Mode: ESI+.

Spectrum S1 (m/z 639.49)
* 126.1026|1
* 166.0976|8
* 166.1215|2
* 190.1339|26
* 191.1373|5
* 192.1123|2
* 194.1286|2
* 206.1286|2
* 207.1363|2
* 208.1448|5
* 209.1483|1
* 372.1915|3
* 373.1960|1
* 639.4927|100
By mass alone: 166.0976 C8H12N3O+. It comes off at 438 s.

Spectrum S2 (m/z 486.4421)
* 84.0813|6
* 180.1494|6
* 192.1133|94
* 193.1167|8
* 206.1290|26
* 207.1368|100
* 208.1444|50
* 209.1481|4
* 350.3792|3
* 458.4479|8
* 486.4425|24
By mass alone: 84.0813 C5H10N+. It comes off at 440 s.

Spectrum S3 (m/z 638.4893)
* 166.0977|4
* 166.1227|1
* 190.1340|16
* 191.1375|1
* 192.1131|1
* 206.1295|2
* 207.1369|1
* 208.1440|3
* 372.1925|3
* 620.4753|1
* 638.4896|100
By mass alone: 166.1227 C10H16NO+, 166.0977 C8H12N3O+. It comes off at 438 s.

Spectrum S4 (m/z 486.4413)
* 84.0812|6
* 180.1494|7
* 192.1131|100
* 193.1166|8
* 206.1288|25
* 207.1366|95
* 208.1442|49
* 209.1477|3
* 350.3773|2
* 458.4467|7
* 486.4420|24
By mass alone: 84.0812 C5H10N+. It comes off at 437 s.

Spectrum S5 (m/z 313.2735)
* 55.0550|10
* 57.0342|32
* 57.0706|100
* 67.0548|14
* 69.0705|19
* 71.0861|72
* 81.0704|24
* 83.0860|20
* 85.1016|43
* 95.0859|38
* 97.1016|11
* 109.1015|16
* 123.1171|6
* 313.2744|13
By mass alone: 123.1171 C9H15+, 109.1015 C8H13+, 97.1016 C7H13+, 95.0859 C7H11+, 85.1016 C6H13+, 83.0860 C6H11+, 81.0704 C6H9+, 71.0861 C5H11+, 69.0705 C5H9+, 67.0548 C5H7+. It comes off at 437 s.

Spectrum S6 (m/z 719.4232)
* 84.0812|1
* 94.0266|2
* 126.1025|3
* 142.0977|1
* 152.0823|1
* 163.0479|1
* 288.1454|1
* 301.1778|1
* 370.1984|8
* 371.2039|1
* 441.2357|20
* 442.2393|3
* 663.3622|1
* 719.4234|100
By mass alone: 142.0977 C6H12N3O+. It comes off at 436 s.

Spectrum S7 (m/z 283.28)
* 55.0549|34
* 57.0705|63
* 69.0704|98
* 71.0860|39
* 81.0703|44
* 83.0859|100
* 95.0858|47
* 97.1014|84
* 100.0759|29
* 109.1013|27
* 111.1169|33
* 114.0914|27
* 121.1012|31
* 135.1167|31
By mass alone: 83.0859 C6H11+, 81.0703 C6H9+, 71.0860 C5H11+, 69.0704 C5H9+, 57.0705 C4H9+, 55.0549 C4H7+. It comes off at 436 s.

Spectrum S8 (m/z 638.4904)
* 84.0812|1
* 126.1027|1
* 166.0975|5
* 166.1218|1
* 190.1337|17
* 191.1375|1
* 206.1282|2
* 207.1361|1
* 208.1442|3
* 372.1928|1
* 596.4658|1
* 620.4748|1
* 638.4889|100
By mass alone: 166.0975 C8H12N3O+. It comes off at 441 s.

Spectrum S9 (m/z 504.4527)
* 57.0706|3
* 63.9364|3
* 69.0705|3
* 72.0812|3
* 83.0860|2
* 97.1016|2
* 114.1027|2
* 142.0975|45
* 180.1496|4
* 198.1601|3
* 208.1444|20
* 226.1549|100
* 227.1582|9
By mass alone: 142.0975 C6H12N3O+. It comes off at 438 s.

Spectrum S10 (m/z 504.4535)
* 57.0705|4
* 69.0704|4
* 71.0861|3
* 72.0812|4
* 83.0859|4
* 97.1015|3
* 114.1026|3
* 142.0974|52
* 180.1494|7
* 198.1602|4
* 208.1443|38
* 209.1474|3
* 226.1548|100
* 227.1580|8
By mass alone: 142.0974 C6H12N3O+. It comes off at 441 s.

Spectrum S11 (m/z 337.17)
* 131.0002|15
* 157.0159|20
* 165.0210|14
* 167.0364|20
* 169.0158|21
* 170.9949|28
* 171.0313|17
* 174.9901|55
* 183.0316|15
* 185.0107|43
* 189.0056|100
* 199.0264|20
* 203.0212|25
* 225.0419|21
Reads as nickel adduct ion (NiC15H35O2S+). It comes off at 440 s.

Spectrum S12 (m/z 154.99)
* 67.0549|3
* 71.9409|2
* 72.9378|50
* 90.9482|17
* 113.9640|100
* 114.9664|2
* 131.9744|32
Likely inorganic or metal-containing ion. It comes off at 439 s.

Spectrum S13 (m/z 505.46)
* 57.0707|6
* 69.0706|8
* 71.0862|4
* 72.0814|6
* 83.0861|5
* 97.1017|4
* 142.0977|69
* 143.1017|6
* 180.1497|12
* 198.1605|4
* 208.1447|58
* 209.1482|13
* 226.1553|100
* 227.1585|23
By mass alone: 142.0977 C6H12N3O+, 83.0861 C6H11+, 72.0814 C4H10N+. It comes off at 441 s.

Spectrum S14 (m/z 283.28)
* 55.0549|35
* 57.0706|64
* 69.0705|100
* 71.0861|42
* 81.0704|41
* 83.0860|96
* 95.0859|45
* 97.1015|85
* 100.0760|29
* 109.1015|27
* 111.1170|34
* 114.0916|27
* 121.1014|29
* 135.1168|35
By mass alone: 83.0860 C6H11+, 81.0704 C6H9+, 71.0861 C5H11+, 69.0705 C5H9+. It comes off at 439 s.

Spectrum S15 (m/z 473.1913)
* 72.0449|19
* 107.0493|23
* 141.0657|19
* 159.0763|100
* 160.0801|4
By mass alone: 159.0763 C6H11N2O3+, 141.0657 C6H9N2O2+, 107.0493 C7H7O+, 72.0449 C3H6NO+. It comes off at 436 s.

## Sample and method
Species: Euphorbiaceae
Acquired on: Q-Exactive Plus
Preparation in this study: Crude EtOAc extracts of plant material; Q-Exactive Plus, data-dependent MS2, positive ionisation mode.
Method: Q-Exactive Plus, ddMS2, positive mode
Setting: New Caledonia
Material: plant crude extract
Extract: ethyl acetate
Study: New Caledonian Euphorbiaceae part1
